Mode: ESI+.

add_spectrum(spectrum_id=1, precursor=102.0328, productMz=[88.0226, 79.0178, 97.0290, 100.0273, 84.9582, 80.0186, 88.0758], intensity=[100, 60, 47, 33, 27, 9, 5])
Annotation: No formula scored well. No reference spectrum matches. Retention 5.0 min.

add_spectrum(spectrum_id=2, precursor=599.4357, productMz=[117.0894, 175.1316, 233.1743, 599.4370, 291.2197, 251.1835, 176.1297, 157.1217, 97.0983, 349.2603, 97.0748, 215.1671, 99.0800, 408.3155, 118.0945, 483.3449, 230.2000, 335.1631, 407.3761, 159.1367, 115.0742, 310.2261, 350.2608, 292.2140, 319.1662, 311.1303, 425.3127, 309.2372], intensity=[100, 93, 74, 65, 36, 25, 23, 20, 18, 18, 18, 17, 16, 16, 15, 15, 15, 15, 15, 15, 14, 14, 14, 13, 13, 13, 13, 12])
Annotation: Best ion formula, uncertain: C30H63O11+. Retention 5.2 min.

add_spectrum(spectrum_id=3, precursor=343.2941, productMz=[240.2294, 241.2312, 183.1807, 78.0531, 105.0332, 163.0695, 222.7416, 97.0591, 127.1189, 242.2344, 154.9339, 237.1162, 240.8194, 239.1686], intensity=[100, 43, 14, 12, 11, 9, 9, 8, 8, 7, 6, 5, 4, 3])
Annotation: Best ion formula, uncertain: C19H39N2O3+. This scan alone may not settle the call. Some main peaks are unassigned, so the spectrum may be mixed. Retention 5.2 min.

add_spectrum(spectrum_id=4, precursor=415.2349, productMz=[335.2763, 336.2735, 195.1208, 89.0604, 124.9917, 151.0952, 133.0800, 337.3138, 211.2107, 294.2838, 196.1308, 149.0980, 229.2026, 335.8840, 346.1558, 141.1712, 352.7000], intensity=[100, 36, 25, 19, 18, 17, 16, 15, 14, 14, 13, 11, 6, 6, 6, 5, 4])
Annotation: Losses from the precursor: SO3 to 335.2763. By mass alone: 89.0604 C4H9O2+. No formula scored well. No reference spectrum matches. Retention 5.2 min.

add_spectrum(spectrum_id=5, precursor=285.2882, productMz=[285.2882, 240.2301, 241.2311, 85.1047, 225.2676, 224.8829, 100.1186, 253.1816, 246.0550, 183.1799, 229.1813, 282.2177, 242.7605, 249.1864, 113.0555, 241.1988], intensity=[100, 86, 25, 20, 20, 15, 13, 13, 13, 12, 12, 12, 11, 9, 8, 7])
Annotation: Best ion formula, uncertain: C17H37N2O+. This scan alone may not settle the call. Retention 5.2 min.

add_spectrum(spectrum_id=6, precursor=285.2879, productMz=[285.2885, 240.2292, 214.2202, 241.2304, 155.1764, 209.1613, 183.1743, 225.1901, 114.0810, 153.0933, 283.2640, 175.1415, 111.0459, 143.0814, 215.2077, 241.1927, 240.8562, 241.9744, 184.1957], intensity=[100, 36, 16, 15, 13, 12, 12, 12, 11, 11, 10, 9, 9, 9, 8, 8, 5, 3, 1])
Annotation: Best ion formula, uncertain: C17H37N2O+. This scan alone may not settle the call. Retention 5.2 min.

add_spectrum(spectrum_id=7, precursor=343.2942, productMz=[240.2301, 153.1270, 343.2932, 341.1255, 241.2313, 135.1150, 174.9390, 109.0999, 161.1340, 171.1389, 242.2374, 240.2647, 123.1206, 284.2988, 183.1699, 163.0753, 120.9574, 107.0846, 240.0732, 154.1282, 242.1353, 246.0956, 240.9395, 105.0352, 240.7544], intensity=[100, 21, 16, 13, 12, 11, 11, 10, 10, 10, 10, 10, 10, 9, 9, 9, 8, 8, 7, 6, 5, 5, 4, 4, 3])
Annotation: Best ion formula, uncertain: C19H39N2O3+. Estimated probability 0.71. Retention 5.2 min.
Peak formulas, by exact mass: 107.0846 C8H11+ | 109.0999 C8H13+ | 153.1270 C10H17O+ loss of C9H22N2O2 | 163.0753 C10H11O2+ loss of C9H28N2O | 171.1389 C10H19O2+ loss of C9H20N2O | 240.2301 C15H30NO+ loss of C4H9NO2 | 343.2932 C19H39N2O3+ (precursor)

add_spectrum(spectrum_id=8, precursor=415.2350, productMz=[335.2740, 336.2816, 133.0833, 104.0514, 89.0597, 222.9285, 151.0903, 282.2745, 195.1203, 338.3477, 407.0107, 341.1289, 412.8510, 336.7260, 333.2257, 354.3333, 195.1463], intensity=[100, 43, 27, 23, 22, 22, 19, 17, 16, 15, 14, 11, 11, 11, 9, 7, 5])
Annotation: Best ion formula, uncertain: C22H31N4O4+. The call may need more than this one scan. Some main peaks are unassigned, so the spectrum may be mixed. Retention 5.3 min.

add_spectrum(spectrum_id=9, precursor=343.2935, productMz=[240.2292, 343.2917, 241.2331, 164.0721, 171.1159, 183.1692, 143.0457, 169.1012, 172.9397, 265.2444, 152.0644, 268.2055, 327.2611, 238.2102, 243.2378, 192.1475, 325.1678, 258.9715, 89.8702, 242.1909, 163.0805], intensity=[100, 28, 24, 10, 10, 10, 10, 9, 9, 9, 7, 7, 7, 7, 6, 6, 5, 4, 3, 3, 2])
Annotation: The ion is C19H39N2O3+. This scan alone may not settle the call. Some main peaks are unassigned, so the spectrum may be mixed. Retention 5.3 min.

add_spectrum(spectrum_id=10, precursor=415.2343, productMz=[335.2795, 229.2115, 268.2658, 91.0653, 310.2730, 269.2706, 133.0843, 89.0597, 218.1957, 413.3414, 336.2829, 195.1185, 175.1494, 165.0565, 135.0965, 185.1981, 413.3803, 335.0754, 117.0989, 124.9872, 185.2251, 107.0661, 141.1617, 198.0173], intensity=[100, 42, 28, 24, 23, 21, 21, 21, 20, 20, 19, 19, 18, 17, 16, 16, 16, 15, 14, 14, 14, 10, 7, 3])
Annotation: Losses from the precursor: SO3 to 335.2795. By mass alone: 89.0597 C4H9O2+. No formula scored well. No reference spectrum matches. Retention 5.3 min.

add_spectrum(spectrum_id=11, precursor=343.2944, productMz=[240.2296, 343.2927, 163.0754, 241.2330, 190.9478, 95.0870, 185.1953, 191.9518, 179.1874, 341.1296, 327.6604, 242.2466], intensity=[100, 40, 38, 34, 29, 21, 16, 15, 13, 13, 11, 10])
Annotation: The ion is C19H39N2O3+. This scan alone may not settle the call. Some main peaks are unassigned, so the spectrum may be mixed. Retention 5.3 min.

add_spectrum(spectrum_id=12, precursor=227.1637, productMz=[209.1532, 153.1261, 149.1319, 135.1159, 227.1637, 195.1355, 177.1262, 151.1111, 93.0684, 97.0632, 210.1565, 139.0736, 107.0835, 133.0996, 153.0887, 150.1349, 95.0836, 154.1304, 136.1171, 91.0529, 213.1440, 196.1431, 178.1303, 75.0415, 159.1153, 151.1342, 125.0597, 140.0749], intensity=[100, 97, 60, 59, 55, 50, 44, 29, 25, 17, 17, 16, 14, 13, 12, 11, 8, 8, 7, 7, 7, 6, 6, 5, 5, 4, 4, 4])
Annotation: [M+H]+ of C13H22O3; a weak lead is Methyl dihydrojasmonate, CCCCCC1C(=O)CCC1CC(=O)OC or something close to it. Estimated probability 0.63. Retention 5.4 min.
Candidates for C13H22O3 [M+H]+, with the chance of each: Methyl dihydrojasmonate, CCCCCC1C(=O)CCC1CC(=O)OC: 0.33 | CCCCC1OC2CC(CC(=O)OC)C1C2: 0.05 | other: 0.62
Peak formulas, by exact mass: 91.0529 C7H7+ loss of C6H16O3 | 93.0684 C7H9+ loss of C6H14O3 | 125.0597 C7H9O2+ loss of C6H14O | 133.0996 C10H13+ loss of C3H10O3 | 135.1159 C10H15+ loss of C3H8O3 | 149.1319 C11H17+ loss of C2H6O3 | 151.1111 C10H15O+ loss of C3H8O2 | 153.1261 C10H17O+ loss of C3H6O2 | 159.1153 C12H15+ loss of CH8O3 | 177.1262 C12H17O+ loss of CH6O2 | 209.1532 C13H21O2+ loss of H2O | 227.1637 C13H23O3+ (precursor)

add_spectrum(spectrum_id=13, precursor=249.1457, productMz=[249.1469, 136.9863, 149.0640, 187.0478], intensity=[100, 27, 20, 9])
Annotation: The ion is C13H22NaO3+. This ion alone may not settle the call. Retention 5.4 min.

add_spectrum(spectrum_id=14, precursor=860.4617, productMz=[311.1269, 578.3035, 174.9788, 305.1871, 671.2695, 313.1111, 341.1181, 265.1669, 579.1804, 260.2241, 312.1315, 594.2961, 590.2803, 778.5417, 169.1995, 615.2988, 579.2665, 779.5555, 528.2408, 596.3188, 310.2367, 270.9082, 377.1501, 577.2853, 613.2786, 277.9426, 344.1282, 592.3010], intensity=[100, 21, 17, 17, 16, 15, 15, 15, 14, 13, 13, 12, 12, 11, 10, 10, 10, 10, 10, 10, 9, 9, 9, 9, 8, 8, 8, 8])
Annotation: Best ion formula, uncertain: C42H70NO17+. This scan alone may not settle the call. Estimated probability 0.66. Retention 5.4 min.
Peak formulas, by exact mass: 260.2241 C14H30NO3+ | 305.1871 C22H25O+ | 310.2367 C18H32NO3+ | 311.1269 C19H19O4+ | 313.1111 C11H21O10+ | 341.1181 C23H17O3+ | 344.1282 C22H18NO3+ | 377.1501 C27H21O2+ | 577.2853 C27H45O13+ | 578.3035 C23H48NO15+ | 579.2665 C26H43O14+ | 590.2803 C27H44NO13+ | 592.3010 C27H46NO13+ | 594.2961 C23H48NO16+ | 615.2988 C30H47O13+

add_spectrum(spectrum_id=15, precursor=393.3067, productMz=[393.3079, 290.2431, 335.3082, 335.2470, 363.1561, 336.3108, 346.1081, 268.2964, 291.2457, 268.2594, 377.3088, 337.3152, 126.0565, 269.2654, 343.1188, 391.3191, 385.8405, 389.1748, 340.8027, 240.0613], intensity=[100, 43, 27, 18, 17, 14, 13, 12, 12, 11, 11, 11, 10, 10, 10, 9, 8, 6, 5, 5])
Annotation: Best ion formula, uncertain: C21H42N2NaO3+. This ion alone may not settle the call. Retention 5.4 min.

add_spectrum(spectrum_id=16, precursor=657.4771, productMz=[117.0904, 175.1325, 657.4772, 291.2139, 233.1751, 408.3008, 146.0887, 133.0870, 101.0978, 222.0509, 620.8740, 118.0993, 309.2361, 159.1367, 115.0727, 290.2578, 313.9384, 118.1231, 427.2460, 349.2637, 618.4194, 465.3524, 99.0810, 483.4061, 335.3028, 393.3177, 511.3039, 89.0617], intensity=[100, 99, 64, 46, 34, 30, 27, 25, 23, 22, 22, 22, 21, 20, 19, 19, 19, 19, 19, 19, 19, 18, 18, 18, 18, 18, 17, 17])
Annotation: By mass alone: 118.1231 C6H16NO+. No formula scored well. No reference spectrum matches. Retention 5.5 min.

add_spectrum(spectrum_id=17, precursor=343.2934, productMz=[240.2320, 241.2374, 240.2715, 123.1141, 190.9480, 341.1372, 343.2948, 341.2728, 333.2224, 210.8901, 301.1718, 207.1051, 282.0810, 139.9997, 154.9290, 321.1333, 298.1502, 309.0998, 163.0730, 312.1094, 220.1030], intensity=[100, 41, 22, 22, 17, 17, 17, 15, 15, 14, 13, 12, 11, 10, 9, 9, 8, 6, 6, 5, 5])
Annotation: Best ion formula, uncertain: C19H39N2O3+. Some main peaks are unassigned, so the spectrum may be mixed. Retention 5.5 min.

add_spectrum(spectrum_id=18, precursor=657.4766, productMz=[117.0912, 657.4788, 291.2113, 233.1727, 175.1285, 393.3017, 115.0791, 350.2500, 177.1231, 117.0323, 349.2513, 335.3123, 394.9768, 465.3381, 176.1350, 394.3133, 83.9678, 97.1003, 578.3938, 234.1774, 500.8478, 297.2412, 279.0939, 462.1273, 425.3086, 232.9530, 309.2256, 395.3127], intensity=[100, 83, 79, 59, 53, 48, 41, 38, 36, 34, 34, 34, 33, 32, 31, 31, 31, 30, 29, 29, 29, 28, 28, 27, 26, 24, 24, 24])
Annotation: Best ion formula, uncertain: C33H69O12+. The call may need more than this one scan. Some main peaks are unassigned, so the spectrum may be mixed. Retention 5.5 min.

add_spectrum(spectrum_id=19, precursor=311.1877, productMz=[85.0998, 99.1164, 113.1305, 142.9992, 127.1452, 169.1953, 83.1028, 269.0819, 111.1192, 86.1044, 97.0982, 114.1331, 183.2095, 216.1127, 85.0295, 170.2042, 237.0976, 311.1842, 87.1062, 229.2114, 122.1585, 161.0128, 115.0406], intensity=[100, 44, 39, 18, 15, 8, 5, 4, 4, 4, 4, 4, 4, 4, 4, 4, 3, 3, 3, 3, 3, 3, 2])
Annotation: [M+H]+ of C14H30O5S; a weak lead is C12-ae1s (tentative), CCCCCCCCCCCCOCCOS(=O)(=O)O or something close to it. This ion alone may not settle the call. Estimated probability 0.53. Retention 5.6 min.
Peak formulas, by exact mass: 85.0998 C6H13+ | 99.1164 C7H15+ | 169.1953 C12H25+ loss of C2H6O5S

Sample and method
Species named by the depositors: Homo sapiens
Instrument: maXis
Material: personal beauty product
Method: UPLC-Q-TOF maXis positive mode
Dataset: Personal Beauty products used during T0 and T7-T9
